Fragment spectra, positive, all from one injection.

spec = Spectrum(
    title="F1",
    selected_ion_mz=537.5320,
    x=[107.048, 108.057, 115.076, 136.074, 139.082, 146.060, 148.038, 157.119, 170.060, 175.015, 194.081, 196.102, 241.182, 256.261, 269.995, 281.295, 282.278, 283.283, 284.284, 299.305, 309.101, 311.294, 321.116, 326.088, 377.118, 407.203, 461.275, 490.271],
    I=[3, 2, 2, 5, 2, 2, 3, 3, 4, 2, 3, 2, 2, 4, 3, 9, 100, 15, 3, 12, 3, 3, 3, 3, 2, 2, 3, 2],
    annotation=["", "", "", "", "", "", "", "", "", "", "", "", "", "", "", "C18H37N2+", "C18H36NO+", "", "", "C18H39N2O+", "", "", "", "", "", "", "", ""]
)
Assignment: [M+H]+ of C34H68N2O2; a weak lead is N-[2-(hexadecanoylamino)ethyl]hexadecanamide, CCCCCCCCCCCCCCCC(=O)NCCNC(=O)CCCCCCCCCCCCCCC or something close to it. Likely class: Fatty Acyls. This scan alone may not settle the call. Retention time: 616 s.
Possible structures for C34H68N2O2 [M+H]+ (probability): N-[2-(hexadecanoylamino)ethyl]hexadecanamide, CCCCCCCCCCCCCCCC(=O)NCCNC(=O)CCCCCCCCCCCCCCC 0.58; none of these 0.42

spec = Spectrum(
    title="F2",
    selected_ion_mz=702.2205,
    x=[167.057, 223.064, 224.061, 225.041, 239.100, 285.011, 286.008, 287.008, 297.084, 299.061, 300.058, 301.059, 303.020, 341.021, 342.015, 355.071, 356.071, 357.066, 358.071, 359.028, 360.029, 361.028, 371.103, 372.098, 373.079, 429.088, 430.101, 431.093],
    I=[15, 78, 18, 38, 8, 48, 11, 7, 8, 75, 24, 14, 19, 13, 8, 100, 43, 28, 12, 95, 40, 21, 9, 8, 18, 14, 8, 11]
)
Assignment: Likely siloxane background ion. Retention time: 635 s.

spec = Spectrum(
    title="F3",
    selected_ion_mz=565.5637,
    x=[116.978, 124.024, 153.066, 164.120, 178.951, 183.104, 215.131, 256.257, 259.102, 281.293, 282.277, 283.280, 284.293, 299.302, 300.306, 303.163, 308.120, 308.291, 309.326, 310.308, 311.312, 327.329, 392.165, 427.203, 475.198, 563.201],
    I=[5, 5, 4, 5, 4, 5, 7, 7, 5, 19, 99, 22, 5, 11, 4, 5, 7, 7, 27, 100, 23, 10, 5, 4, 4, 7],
    annotation=["", "", "", "", "", "", "", "", "", "C18H37N2+", "C18H36NO+", "", "C18H38NO+", "", "", "", "", "", "C20H41N2+", "C20H40NO+", "", "", "", "", "", ""]
)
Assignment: [M+H]+ of C36H72N2O2; a weak lead is N-[2-(hexadecanoylamino)ethyl]octadecanamide, CCCCCCCCCCCCCCCCCC(=O)NCCNC(=O)CCCCCCCCCCCCCCC or something close to it. This scan alone may not settle the call. Retention time: 601 s.
Possible structures for C36H72N2O2 [M+H]+ (probability): N-[2-(hexadecanoylamino)ethyl]octadecanamide, CCCCCCCCCCCCCCCCCC(=O)NCCNC(=O)CCCCCCCCCCCCCCC 0.69; none of these 0.31

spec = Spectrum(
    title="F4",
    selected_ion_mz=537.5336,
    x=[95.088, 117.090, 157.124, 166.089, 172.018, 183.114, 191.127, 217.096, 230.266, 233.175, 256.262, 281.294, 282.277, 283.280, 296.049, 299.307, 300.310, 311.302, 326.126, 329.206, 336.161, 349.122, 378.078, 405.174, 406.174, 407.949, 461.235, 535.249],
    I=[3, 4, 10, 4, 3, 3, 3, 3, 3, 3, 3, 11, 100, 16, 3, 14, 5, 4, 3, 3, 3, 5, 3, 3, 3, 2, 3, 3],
    annotation=["", "", "", "", "", "", "", "", "", "", "", "C18H37N2+", "C18H36NO+", "", "", "", "", "", "", "", "", "", "", "", "", "", "", ""]
)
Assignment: [M+H]+ of C34H68N2O2; a weak lead is N-[2-(hexadecanoylamino)ethyl]hexadecanamide, CCCCCCCCCCCCCCCC(=O)NCCNC(=O)CCCCCCCCCCCCCCC or something close to it. Likely class: Fatty Acyls. This scan alone may not settle the call. Retention time: 615 s.
Possible structures for C34H68N2O2 [M+H]+ (probability): N-[2-(hexadecanoylamino)ethyl]hexadecanamide, CCCCCCCCCCCCCCCC(=O)NCCNC(=O)CCCCCCCCCCCCCCC 0.59; none of these 0.41

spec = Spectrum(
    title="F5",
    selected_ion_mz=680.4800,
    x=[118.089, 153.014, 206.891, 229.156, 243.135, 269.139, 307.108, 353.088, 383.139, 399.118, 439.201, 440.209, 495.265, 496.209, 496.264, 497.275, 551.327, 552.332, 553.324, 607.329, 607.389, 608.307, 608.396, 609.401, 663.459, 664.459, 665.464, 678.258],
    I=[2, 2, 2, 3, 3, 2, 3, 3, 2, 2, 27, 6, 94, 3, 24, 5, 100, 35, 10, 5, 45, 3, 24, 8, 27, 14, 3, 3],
    annotation=["", "", "", "", "", "", "", "", "", "", "C26H32O4P+", "", "C30H40O4P+", "", "", "", "C34H48O4P+", "", "", "", "C38H56O4P+ loss of C4H11N", "", "C38H57O4P+•", "", "", "C42H65O4P+•", "", ""]
)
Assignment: [M+NH4]+ of C42H63O4P, probably Tris(2,4-di-tert-butylphenyl)phosphate, CC(C)(C)c1ccc(OP(=O)(Oc2ccc(C(C)(C)C)cc2C(C)(C)C)Oc2ccc(C(C)(C)C)cc2C(C)(C)C)c(C(C)(C)C)c1. Likely class: Organic phosphoric acids and derivatives. Retention time: 608 s.
Possible structures for C42H63O4P [M+NH4]+ (probability): Tris(2,4-di-tert-butylphenyl)phosphate, CC(C)(C)c1ccc(OP(=O)(Oc2ccc(C(C)(C)C)cc2C(C)(C)C)Oc2ccc(C(C)(C)C)cc2C(C)(C)C)c(C(C)(C)C)c1 0.79; none of these 0.21

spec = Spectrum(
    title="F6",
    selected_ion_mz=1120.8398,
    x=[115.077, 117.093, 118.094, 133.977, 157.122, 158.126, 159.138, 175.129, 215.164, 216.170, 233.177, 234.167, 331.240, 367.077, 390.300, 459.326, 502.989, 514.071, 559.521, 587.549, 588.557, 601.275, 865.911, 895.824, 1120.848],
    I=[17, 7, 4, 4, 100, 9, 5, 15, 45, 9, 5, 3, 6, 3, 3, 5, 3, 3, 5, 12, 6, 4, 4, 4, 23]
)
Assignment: Low-mass fragments fit 159.138 C9H19O2+, 157.122 C9H17O2+. Retention time: 625 s.

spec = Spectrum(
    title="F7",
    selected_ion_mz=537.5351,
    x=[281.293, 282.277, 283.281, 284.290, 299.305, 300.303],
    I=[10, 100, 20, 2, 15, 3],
    annotation=["C18H37N2+", "C18H36NO+", "", "", "C18H39N2O+", ""]
)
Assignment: [M+H]+ of C34H68N2O2; a weak lead is N-[2-(hexadecanoylamino)ethyl]hexadecanamide, CCCCCCCCCCCCCCCC(=O)NCCNC(=O)CCCCCCCCCCCCCCC or something close to it. Likely class: Fatty Acyls. Retention time: 626 s.
Possible structures for C34H68N2O2 [M+H]+ (probability): N-[2-(hexadecanoylamino)ethyl]hexadecanamide, CCCCCCCCCCCCCCCC(=O)NCCNC(=O)CCCCCCCCCCCCCCC 0.68; none of these 0.32

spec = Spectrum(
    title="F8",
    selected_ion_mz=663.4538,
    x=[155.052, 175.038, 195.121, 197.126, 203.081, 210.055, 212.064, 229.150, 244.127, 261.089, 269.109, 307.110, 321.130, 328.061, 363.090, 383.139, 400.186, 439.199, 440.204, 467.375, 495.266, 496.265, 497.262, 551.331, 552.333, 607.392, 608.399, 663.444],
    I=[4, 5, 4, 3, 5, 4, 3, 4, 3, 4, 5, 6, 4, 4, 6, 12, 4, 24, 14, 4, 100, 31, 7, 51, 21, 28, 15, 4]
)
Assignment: [M+H]+ of C42H63O4P, probably Tris(2,4-di-tert-butylphenyl)phosphate, CC(C)(C)c1ccc(OP(=O)(Oc2ccc(C(C)(C)C)cc2C(C)(C)C)Oc2ccc(C(C)(C)C)cc2C(C)(C)C)c(C(C)(C)C)c1. Retention time: 612 s.

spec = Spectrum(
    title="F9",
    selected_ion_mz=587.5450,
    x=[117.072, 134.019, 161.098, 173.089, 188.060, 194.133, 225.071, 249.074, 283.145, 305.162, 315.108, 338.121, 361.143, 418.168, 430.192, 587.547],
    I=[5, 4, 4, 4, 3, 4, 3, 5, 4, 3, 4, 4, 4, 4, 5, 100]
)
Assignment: Composition C36H72N2NaO2+; not identified further. This ion alone may not settle the call. Retention time: 601 s.

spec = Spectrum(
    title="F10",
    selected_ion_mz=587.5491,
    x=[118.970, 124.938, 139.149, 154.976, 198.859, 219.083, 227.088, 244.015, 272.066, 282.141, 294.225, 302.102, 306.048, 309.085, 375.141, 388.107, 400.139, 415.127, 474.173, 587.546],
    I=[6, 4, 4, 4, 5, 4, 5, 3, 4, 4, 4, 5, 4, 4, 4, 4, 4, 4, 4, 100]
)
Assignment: Ion formula probably C36H72N2NaO2+. This ion alone may not settle the call. Retention time: 619 s.

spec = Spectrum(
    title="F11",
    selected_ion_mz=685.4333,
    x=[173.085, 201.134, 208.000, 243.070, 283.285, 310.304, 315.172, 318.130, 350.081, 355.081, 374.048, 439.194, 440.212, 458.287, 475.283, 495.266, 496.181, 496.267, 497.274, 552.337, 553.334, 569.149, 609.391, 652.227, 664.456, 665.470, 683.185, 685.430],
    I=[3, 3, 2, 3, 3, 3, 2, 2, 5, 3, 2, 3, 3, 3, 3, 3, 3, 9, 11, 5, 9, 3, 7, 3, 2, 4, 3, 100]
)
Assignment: Ion formula probably C42H63NaO4P+. This ion alone may not settle the call. Retention time: 609 s.

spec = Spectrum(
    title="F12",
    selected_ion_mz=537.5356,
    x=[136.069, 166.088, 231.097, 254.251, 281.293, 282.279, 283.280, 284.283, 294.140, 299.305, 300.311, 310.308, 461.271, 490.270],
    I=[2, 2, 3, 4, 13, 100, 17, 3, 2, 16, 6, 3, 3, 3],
    annotation=["", "", "", "", "C18H37N2+", "C18H36NO+", "", "", "", "C18H39N2O+", "", "", "", ""]
)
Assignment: [M+H]+ of C34H68N2O2; a weak lead is N-[2-(hexadecanoylamino)ethyl]hexadecanamide, CCCCCCCCCCCCCCCC(=O)NCCNC(=O)CCCCCCCCCCCCCCC or something close to it. This scan alone may not settle the call. Retention time: 619 s.
Possible structures for C34H68N2O2 [M+H]+ (probability): N-[2-(hexadecanoylamino)ethyl]hexadecanamide, CCCCCCCCCCCCCCCC(=O)NCCNC(=O)CCCCCCCCCCCCCCC 0.68; none of these 0.32

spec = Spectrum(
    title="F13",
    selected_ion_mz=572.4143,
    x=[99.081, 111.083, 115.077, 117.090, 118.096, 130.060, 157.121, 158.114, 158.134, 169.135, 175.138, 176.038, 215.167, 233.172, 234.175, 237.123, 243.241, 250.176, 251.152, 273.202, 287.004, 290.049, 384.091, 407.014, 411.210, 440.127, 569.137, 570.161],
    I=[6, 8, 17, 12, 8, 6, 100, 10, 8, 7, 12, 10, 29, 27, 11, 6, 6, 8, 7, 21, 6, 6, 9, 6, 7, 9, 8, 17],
    annotation=["C6H11O+", "", "", "C6H13O2+", "", "", "C9H17O2+", "", "", "", "", "", "C15H21N+•", "", "", "", "", "", "", "", "", "", "", "", "", "", "", ""]
)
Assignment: Ion formula probably C31H58NO8+. Retention time: 624 s.

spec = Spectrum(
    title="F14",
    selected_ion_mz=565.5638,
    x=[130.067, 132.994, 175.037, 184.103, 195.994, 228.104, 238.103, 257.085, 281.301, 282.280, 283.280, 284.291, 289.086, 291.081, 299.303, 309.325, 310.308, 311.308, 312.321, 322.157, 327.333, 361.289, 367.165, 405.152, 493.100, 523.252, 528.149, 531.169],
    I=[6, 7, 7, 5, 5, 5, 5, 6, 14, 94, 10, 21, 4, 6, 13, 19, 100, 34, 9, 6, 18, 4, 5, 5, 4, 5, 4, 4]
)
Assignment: Composition C36H73N2O2+; not identified further. This scan alone may not settle the call. Retention time: 634 s.

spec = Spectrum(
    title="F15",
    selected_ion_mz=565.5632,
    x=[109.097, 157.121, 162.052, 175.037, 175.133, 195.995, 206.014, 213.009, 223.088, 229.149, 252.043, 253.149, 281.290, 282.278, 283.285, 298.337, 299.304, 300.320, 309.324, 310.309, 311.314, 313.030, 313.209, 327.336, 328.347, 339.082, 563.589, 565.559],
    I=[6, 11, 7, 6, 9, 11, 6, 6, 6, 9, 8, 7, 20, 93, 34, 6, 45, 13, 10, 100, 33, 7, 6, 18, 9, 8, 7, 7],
    annotation=["", "C9H17O2+", "", "", "", "", "", "", "", "", "", "", "", "C18H36NO+", "", "", "C18H39N2O+", "", "", "C20H40NO+", "", "", "", "C20H43N2O+", "", "", "", "C36H73N2O2+ precursor"]
)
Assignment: Ion formula probably C36H73N2O2+. Retention time: 627 s.
Possible structures for C36H72N2O2 [M+H]+ (probability): N-[2-(hexadecanoylamino)ethyl]octadecanamide, CCCCCCCCCCCCCCCCCC(=O)NCCNC(=O)CCCCCCCCCCCCCCC 0.21; N-[4-(hexadecanoylamino)butyl]hexadecanamide, CCCCCCCCCCCCCCCC(=O)NCCCCNC(=O)CCCCCCCCCCCCCCC 0.05; none of these 0.74

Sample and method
Organism: Staphylococcus aureus
Instrument: maXis
Preparation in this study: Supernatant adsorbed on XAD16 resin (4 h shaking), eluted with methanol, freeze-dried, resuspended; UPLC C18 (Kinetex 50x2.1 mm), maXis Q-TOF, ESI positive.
This injection: strain: JE2; medium: BHI liquid medium; treatment: monoculture; material: culture supernatant XAD16 extract; setting: anaerobic culture; method: C18 reversed phase, ESI positive, maXis Q-TOF
Study: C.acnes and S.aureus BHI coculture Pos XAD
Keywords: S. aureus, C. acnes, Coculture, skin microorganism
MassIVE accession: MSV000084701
